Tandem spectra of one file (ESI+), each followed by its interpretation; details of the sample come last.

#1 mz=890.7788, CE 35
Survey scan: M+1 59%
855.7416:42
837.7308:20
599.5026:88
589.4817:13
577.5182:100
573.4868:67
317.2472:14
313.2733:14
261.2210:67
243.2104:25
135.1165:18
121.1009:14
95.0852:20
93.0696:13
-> Likely formula C55H100O7 ([M+NH4]+, ion C55H104NO7+). Estimated probability 0.96. Retention time: 10.6 min.
Assigned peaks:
93.0696: C7H9+
95.0852: C7H11+
121.1009: C9H13+
135.1165: C10H15+
243.2104: C18H27+
261.2210: C18H29O+
313.2733: C19H37O3+
317.2472: C21H33O2+
573.4868: C37H65O4+
577.5182: C37H69O4+
589.4817: C37H65O5+
837.7308: C55H97O5+ (loss of 2 H2O + NH3)
855.7416: C55H99O6+ (loss of H2O + NH3)

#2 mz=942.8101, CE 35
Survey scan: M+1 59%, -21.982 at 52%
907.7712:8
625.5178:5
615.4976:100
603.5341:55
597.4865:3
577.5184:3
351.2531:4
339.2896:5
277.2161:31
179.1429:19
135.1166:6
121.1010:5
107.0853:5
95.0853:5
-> Best ion formula, uncertain: C59H108NO7+. Retention time: 10.7 min.
Assigned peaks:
95.0853: C7H11+
107.0853: C8H11+
121.1010: C9H13+
135.1166: C10H15+
179.1429: C12H19O+
277.2161: C18H29O2+
339.2896: C21H39O3+
351.2531: C21H35O4+
603.5341: C39H71O4+
615.4976: C39H67O5+
625.5178: C41H69O4+
907.7712: C59H103O6+ (loss of H2O + NH3)

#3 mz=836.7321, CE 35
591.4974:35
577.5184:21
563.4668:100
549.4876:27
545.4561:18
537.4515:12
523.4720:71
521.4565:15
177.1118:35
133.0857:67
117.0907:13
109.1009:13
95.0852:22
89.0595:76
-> Best ion formula, uncertain: C51H98NO7+. The spectrum may be mixed. Retention time: 10.7 min.
Assigned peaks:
95.0852: C7H11+
109.1009: C8H13+
117.0907: C6H13O2+
521.4565: C33H61O4+
523.4720: C33H63O4+
537.4515: C33H61O5+
549.4876: C35H65O4+
563.4668: C35H63O5+
577.5184: C37H69O4+
591.4974: C37H67O5+

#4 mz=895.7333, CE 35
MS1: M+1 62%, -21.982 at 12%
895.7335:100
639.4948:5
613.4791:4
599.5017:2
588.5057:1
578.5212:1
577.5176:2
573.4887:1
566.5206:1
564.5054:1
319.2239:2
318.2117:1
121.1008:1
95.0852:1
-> Best ion formula, uncertain: C55H100NaO7+. Retention time: 10.6 min.
Assigned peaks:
95.0852: C7H11+
121.1008: C9H13+
319.2239: C18H32NaO3+
573.4887: C37H65O4+
639.4948: C39H68NaO5+
895.7335: C55H100NaO7+ (precursor)

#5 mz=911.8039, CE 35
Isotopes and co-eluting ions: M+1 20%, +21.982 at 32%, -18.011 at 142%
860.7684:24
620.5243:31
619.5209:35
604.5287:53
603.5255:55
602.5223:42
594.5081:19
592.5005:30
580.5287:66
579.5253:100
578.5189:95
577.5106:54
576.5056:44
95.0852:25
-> Small ions: 95.0852 C7H11+. Retention time: 10.7 min.

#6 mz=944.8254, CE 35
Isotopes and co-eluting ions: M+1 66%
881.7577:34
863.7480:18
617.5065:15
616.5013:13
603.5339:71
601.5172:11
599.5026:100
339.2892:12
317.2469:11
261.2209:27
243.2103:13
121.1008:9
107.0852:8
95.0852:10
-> Likely formula C59H106O7 ([M+NH4]+, ion C59H110NO7+). Class: Glycerolipids. Estimated probability 0.91. Retention time: 10.7 min.
Assigned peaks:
95.0852: C7H11+
107.0852: C8H11+
121.1008: C9H13+
243.2103: C18H27+
261.2209: C18H29O+
317.2469: C21H33O2+
339.2892: C21H39O3+
599.5026: C39H67O4+
601.5172: C39H69O4+
603.5339: C39H71O4+
863.7480: C57H99O5+ (loss of C2H11NO2)
881.7577: C57H101O6+ (loss of C2H9NO)

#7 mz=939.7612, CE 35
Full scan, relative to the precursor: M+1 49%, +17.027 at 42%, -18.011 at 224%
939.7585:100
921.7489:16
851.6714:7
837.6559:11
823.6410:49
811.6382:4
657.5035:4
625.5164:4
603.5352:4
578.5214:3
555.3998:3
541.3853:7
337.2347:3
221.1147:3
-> Likely formula C57H104O8 ([M+Na]+, ion C57H104NaO8+). Estimated probability 0.77. Retention time: 10.7 min.
Assigned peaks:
221.1147: C11H18NaO3+
337.2347: C18H34NaO4+
541.3853: C32H54NaO5+
555.3998: C33H56NaO5+
603.5352: C39H71O4+
657.5035: C39H70NaO6+
811.6382: C49H88NaO7+ (loss of C8H16O)
823.6410: C50H88NaO7+ (loss of C7H16O)
837.6559: C51H90NaO7+ (loss of C6H14O)
851.6714: C52H92NaO7+ (loss of C5H12O)
921.7489: C57H102NaO7+ (loss of H2O)
939.7585: C57H104NaO8+ (precursor)

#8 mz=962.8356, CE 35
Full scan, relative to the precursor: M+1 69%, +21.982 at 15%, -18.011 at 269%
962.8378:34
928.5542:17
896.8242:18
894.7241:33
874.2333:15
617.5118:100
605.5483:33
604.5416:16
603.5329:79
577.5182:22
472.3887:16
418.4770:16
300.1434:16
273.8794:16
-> Best ion formula, uncertain: C59H112NO8+. Retention time: 10.6 min.
Assigned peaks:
300.1434: C14H22NO6+
472.3887: C31H52O3+•
577.5182: C37H69O4+
603.5329: C39H71O4+
604.5416: C39H72O4+•
605.5483: C39H73O4+
617.5118: C39H69O5+
896.8242: C55H110NO7+ (loss of C4H2O)
962.8378: C59H112NO8+ (precursor)

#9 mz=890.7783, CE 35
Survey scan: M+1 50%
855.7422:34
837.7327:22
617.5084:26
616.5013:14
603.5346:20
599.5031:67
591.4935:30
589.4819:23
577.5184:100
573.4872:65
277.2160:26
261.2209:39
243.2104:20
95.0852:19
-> Likely formula C55H100O7 ([M+NH4]+, ion C55H104NO7+). Estimated probability 0.94. Retention time: 10.7 min.
Assigned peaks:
95.0852: C7H11+
243.2104: C18H27+
261.2209: C18H29O+
277.2160: C18H29O2+
573.4872: C37H65O4+
577.5184: C37H69O4+
589.4819: C37H65O5+
603.5346: C39H71O4+
837.7327: C55H97O5+ (loss of 2 H2O + NH3)
855.7422: C55H99O6+ (loss of H2O + NH3)

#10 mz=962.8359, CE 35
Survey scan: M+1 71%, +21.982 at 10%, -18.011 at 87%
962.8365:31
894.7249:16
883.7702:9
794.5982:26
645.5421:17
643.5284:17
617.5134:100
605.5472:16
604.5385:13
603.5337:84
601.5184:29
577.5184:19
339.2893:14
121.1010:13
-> Best ion formula, uncertain: C59H112NO8+. Retention time: 10.7 min.
Assigned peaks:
121.1010: C9H13+
339.2893: C21H39O3+
577.5184: C37H69O4+
601.5184: C39H69O4+
603.5337: C39H71O4+
605.5472: C39H73O4+
617.5134: C39H69O5+
645.5421: C41H73O5+
883.7702: C57H103O6+ (loss of C2H9NO2)
962.8365: C59H112NO8+ (precursor)

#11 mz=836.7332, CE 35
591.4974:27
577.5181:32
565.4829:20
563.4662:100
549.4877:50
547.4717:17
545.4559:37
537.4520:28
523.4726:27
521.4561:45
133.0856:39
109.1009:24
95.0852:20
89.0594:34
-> Best ion formula, uncertain: C51H98NO7+. The spectrum may be mixed. Retention time: 10.6 min.
Assigned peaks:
95.0852: C7H11+
109.1009: C8H13+
521.4561: C33H61O4+
523.4726: C33H63O4+
537.4520: C33H61O5+
547.4717: C35H63O4+
549.4877: C35H65O4+
563.4662: C35H63O5+
565.4829: C35H65O5+
577.5181: C37H69O4+
591.4974: C37H67O5+

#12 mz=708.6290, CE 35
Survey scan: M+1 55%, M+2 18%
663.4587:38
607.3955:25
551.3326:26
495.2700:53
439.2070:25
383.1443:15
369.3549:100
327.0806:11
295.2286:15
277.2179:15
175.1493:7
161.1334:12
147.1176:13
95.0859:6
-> Likely formula C47H78O3 ([M+NH4]+, ion C47H82NO3+). Retention time: 10.7 min.

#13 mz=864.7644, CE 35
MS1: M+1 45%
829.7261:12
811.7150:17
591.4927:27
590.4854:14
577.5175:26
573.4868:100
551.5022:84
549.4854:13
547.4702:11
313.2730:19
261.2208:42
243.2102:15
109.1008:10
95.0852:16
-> The ion is C53H102NO7+. Class: Glycerolipids. Estimated probability 0.94. Retention time: 10.7 min.
Assigned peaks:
95.0852: C7H11+
109.1008: C8H13+
243.2102: C18H27+
261.2208: C18H29O+
313.2730: C19H37O3+
547.4702: C35H63O4+
549.4854: C35H65O4+
551.5022: C35H67O4+
577.5175: C37H69O4+
811.7150: C53H95O5+ (loss of 2 H2O + NH3)
829.7261: C53H97O6+ (loss of H2O + NH3)

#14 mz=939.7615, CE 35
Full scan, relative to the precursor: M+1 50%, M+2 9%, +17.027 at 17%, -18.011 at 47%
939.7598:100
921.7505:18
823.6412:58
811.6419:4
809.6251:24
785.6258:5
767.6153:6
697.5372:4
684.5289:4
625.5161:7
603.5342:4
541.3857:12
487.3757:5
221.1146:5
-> Likely formula C57H104O8 ([M+Na]+, ion C57H104NaO8+). Estimated probability 0.77. Retention time: 10.7 min.
Assigned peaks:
221.1146: C11H18NaO3+
541.3857: C32H54NaO5+
603.5342: C39H71O4+
697.5372: C42H74NaO6+
767.6153: C47H84NaO6+ (loss of C10H20O2)
809.6251: C49H86NaO7+ (loss of C8H18O)
811.6419: C49H88NaO7+ (loss of C8H16O)
823.6412: C50H88NaO7+ (loss of C7H16O)
921.7505: C57H102NaO7+ (loss of H2O)
939.7598: C57H104NaO8+ (precursor)

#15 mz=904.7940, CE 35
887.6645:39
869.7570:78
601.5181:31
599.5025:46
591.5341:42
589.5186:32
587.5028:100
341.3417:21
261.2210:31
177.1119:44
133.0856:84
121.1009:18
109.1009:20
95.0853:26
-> Best ion formula, uncertain: C56H106NO7+. The spectrum may be mixed. Retention time: 10.6 min.
Assigned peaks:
95.0853: C7H11+
109.1009: C8H13+
121.1009: C9H13+
261.2210: C18H29O+
341.3417: C22H45O2+
587.5028: C38H67O4+
589.5186: C38H69O4+
591.5341: C38H71O4+
601.5181: C39H69O4+
869.7570: C56H101O6+ (loss of H2O + NH3)

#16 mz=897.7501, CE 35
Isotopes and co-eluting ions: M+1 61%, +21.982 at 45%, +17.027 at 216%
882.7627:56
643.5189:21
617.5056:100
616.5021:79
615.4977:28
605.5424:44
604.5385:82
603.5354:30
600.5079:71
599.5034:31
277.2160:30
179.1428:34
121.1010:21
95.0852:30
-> Best ion formula, uncertain: C57H101O7+. Another ion of the same compound would help confirm this. Estimated probability 0.60. Retention time: 10.7 min.
Assigned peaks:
95.0852: C7H11+
121.1010: C9H13+
179.1428: C12H19O+
277.2160: C18H29O2+
599.5034: C39H67O4+
600.5079: C39H68O4+•
603.5354: C39H71O4+
615.4977: C39H67O5+
616.5021: C39H68O5+•

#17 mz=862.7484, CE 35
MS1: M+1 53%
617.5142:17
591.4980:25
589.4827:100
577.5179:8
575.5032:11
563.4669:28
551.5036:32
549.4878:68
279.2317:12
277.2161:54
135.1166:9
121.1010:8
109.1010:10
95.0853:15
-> Best ion formula, uncertain: C53H100NO7+. Retention time: 10.7 min.
Assigned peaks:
95.0853: C7H11+
109.1010: C8H13+
121.1010: C9H13+
135.1166: C10H15+
277.2161: C18H29O2+
279.2317: C18H31O2+
549.4878: C35H65O4+
551.5036: C35H67O4+
563.4669: C35H63O5+
575.5032: C37H67O4+
577.5179: C37H69O4+
589.4827: C37H65O5+
591.4980: C37H67O5+
617.5142: C39H69O5+

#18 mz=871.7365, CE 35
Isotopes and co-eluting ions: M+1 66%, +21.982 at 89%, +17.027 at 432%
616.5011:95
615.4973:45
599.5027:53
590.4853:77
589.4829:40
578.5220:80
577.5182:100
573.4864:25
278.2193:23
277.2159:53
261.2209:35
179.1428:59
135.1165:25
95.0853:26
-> Likely formula C55H98O7 ([M+H]+, ion C55H99O7+). Class: Glycerolipids. Estimated probability 0.88. Retention time: 10.7 min.
Assigned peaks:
95.0853: C7H11+
135.1165: C10H15+
179.1428: C12H19O+
261.2209: C18H29O+
277.2159: C18H29O2+
573.4864: C37H65O4+
577.5182: C37H69O4+
589.4829: C37H65O5+
599.5027: C39H67O4+
615.4973: C39H67O5+

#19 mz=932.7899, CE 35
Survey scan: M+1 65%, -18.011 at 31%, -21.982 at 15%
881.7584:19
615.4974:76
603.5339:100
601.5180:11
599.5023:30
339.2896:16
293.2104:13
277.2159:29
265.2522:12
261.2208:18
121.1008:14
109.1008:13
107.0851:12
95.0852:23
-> Likely formula C57H102O8 ([M+NH4]+, ion C57H106NO8+). Estimated probability 0.95. Retention time: 10.6 min.
Assigned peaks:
95.0852: C7H11+
107.0851: C8H11+
109.1008: C8H13+
121.1008: C9H13+
261.2208: C18H29O+
265.2522: C18H33O+
277.2159: C18H29O2+
293.2104: C18H29O3+
339.2896: C21H39O3+
599.5023: C39H67O4+
601.5180: C39H69O4+
603.5339: C39H71O4+
615.4974: C39H67O5+

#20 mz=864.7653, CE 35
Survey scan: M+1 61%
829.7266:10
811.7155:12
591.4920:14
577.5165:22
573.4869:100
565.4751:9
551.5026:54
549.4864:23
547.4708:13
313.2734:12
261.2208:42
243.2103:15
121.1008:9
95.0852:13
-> The ion is C53H102NO7+. Estimated probability 0.94. Retention time: 10.6 min.
Assigned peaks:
95.0852: C7H11+
121.1008: C9H13+
243.2103: C18H27+
261.2208: C18H29O+
313.2734: C19H37O3+
547.4708: C35H63O4+
549.4864: C35H65O4+
551.5026: C35H67O4+
577.5165: C37H69O4+
811.7155: C53H95O5+ (loss of 2 H2O + NH3)
829.7266: C53H97O6+ (loss of H2O + NH3)

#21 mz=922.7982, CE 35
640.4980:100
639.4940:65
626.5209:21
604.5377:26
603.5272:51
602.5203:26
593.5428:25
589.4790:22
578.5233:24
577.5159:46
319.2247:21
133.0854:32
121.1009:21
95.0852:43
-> Best ion formula, uncertain: C56H106NO8+. What was isolated is the M+2 isotope of that ion. The spectrum may be mixed. Retention time: 10.7 min.

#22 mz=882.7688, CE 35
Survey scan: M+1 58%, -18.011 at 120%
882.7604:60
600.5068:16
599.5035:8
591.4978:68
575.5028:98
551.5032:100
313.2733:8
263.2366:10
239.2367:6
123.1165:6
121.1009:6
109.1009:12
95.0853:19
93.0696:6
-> Small ions: 123.1165 C9H15+, 121.1009 C9H13+, 109.1009 C8H13+, 95.0853 C7H11+, 93.0696 C7H9+. Retention time: 10.6 min.

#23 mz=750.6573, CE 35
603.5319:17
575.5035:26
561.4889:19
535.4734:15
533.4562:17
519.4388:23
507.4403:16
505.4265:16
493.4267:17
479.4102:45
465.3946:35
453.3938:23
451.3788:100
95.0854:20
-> Small ions: 95.0854 C7H11+. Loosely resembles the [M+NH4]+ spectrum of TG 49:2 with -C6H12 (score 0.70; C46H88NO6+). The spectrum may be mixed. Retention time: 10.7 min.

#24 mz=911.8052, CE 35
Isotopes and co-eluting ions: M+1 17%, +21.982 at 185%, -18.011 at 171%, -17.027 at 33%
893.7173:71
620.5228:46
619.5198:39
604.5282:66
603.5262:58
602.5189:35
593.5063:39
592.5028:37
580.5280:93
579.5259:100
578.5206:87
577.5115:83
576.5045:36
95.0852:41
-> Small ions: 95.0852 C7H11+. Retention time: 10.7 min.

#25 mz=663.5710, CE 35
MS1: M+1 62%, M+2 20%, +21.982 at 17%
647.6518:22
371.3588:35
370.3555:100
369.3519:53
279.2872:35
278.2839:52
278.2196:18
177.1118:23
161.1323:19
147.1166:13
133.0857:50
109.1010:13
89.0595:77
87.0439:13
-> The ion is C45H75O3+. A better scan would help confirm this. Some main peaks are unassigned, so the spectrum may be mixed. Retention time: 10.6 min.

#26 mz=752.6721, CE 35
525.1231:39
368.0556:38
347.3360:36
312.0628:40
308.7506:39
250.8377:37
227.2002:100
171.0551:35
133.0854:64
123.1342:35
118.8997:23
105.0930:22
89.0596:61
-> The ion is C46H90NO6+. A better scan would help confirm this. Retention time: 10.7 min.

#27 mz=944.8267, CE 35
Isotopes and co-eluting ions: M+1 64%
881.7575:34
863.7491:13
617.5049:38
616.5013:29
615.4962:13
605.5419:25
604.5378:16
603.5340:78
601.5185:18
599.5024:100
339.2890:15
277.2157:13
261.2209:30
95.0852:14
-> Likely formula C59H106O7 ([M+NH4]+, ion C59H110NO7+). Estimated probability 0.89. Retention time: 10.7 min.
Assigned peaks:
95.0852: C7H11+
261.2209: C18H29O+
277.2157: C18H29O2+
339.2890: C21H39O3+
599.5024: C39H67O4+
601.5185: C39H69O4+
603.5340: C39H71O4+
615.4962: C39H67O5+
863.7491: C57H99O5+ (loss of C2H11NO2)
881.7575: C57H101O6+ (loss of C2H9NO)

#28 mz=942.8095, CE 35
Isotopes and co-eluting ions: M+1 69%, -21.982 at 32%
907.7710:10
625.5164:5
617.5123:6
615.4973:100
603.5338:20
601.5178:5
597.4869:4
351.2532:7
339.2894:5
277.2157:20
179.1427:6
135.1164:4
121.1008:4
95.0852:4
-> Best ion formula, uncertain: C59H108NO7+. Retention time: 10.6 min.
Assigned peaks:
95.0852: C7H11+
179.1427: C12H19O+
277.2157: C18H29O2+
339.2894: C21H39O3+
351.2532: C21H35O4+
601.5178: C39H69O4+
603.5338: C39H71O4+
615.4973: C39H67O5+
617.5123: C39H69O5+
625.5164: C41H69O4+
907.7710: C59H103O6+ (loss of H2O + NH3)

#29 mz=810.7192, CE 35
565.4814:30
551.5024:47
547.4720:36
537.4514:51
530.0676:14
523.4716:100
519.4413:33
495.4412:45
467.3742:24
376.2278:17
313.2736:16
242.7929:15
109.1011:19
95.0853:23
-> Best ion formula, uncertain: C49H96NO7+. Retention time: 10.6 min.
Assigned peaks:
95.0853: C7H11+
109.1011: C8H13+
313.2736: C19H37O3+
495.4412: C31H59O4+
523.4716: C33H63O4+
537.4514: C33H61O5+
551.5024: C35H67O4+
565.4814: C35H65O5+

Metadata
Acquired on: Obitrap ID-X Tribrid
Method: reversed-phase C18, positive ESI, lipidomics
Run type: pooled QC
This injection: material: Bone
Title: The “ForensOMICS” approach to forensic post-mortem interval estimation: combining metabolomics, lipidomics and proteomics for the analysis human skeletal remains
